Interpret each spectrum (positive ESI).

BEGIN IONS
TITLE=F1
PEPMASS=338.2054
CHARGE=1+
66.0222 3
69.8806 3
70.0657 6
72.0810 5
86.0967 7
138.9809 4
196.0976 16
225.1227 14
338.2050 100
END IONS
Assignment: Likely formula C15H29N3O4 ([M+Na]+, ion C15H29N3NaO4+). This scan alone may not settle the call. Confidence 0.86. Retention 2.8 min.
Peaks: 338.2050: C15H29N3NaO4+ precursor; 225.1227: C11H17N2O3+ (C4H12NNaO lost); 196.0976: C10H14NO3+ (C5H15N2NaO lost); 86.0967: C5H12N+; 72.0810: C4H10N+; 70.0657: C4H8N+; 66.0222: C3H2N2+•

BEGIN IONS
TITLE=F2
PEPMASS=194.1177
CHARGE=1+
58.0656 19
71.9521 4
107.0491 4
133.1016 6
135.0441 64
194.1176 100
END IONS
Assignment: Tentatively (4-carboxyphenyl)methyl-trimethylazanium, C[N+](C)(C)Cc1ccc(C(=O)O)cc1 (C11H16NO2, [M]+). Confidence 0.57. Retention 2.8 min.
Peaks: 194.1176: C11H16NO2+ precursor; 135.0441: C8H7O2+ (C3H9N lost); 133.1016: C10H13+ (CH3NO2 lost); 107.0491: C7H7O+ (C4H9NO lost); 58.0656: C3H8N+ (C8H8O2 lost)
Chance of each structure for C11H16NO2 [M]+: 57% (4-carboxyphenyl)methyl-trimethylazanium, C[N+](C)(C)Cc1ccc(C(=O)O)cc1; 6% (3-carboxyphenyl)methyl-trimethylazanium, C[N+](C)(C)Cc1cccc(C(=O)O)c1; 37% something else

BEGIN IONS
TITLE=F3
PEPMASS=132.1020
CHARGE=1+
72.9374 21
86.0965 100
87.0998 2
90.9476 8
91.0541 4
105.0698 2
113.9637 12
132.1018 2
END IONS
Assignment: [M+H]+ of C6H13NO2; a weak lead is Isoleucine, CCC(C)C(N)C(=O)O or something close to it. Likely class: Carboxylic acids and derivatives. Confidence 0.50. Retention 2.9 min.
Peaks: 132.1018: C6H14NO2+ precursor; 86.0965: C5H12N+ (CH2O2 lost)
Chance of each structure for C6H13NO2 [M+H]+: 50% Isoleucine, CCC(C)C(N)C(=O)O; 6% Leucine, CC(C)CC(N)C(=O)O; 44% something else

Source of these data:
Organism or sample type: Rattus
Instrument: Q Exactive
Preparation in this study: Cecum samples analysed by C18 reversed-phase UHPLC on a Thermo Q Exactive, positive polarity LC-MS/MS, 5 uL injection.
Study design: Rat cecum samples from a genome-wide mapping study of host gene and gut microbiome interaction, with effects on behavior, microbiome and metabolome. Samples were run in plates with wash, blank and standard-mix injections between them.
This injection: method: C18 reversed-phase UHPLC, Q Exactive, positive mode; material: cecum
Title: SEED - Rat Cecum
